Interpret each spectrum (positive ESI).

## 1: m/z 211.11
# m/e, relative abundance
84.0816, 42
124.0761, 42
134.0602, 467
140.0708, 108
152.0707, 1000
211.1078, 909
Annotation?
No formula scored well. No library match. Retention time: 28 s.

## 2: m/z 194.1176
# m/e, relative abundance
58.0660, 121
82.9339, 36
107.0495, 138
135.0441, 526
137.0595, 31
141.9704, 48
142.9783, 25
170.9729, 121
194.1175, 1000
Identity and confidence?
No formula scored well. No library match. Retention time: 43 s.

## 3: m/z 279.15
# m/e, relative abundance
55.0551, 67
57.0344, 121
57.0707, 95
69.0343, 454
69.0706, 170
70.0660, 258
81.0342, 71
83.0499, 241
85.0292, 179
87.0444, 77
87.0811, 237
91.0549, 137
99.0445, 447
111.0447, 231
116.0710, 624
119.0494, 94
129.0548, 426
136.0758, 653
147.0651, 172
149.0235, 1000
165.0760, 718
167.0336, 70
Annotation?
No formula scored well. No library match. Retention time: 56 s.

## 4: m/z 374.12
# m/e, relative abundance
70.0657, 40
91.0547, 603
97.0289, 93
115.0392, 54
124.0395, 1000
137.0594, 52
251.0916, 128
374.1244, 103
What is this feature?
No formula scored well. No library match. Retention time: 109 s.

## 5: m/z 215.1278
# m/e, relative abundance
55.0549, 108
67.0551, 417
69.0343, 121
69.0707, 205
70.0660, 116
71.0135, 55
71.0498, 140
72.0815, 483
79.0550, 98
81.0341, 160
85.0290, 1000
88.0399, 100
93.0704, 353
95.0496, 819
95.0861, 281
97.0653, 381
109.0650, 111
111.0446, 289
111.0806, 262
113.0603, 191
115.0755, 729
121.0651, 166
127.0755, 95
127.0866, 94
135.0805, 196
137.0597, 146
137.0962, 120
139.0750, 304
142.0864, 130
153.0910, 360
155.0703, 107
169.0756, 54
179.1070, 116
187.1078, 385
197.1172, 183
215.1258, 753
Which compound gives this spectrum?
No formula scored well. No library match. Retention time: 112 s.

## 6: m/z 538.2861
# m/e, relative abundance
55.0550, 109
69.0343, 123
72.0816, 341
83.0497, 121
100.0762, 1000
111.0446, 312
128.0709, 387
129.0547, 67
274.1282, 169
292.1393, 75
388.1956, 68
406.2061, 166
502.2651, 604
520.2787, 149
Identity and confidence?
No formula scored well. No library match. Retention time: 183 s.

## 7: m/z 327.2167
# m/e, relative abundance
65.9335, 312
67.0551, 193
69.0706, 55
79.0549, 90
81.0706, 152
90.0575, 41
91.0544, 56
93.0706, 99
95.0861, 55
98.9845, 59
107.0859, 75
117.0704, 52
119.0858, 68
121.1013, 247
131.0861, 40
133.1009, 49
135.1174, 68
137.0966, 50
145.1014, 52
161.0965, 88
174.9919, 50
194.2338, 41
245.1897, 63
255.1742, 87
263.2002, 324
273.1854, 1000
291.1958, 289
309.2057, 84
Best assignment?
No formula scored well. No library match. Retention time: 185 s.

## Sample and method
Sample origin: Cladosporium
MS platform: Q Exactive Plus
Preparation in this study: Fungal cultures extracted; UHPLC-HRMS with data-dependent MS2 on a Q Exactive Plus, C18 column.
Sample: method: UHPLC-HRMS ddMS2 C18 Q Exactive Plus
Title: environmental fungi dataset 01
Keywords: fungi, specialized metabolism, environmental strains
